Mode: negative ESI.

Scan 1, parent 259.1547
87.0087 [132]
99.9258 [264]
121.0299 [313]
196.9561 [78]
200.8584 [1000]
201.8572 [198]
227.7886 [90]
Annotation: Ion formula C13H23O5-; adduct and structure open. Much of the strong signal is not assigned to this ion. The spectrum may be mixed. RT = 1299 s CE 30.

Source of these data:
Acquired on: Thermo Orbitrap ID-X Tribrid
This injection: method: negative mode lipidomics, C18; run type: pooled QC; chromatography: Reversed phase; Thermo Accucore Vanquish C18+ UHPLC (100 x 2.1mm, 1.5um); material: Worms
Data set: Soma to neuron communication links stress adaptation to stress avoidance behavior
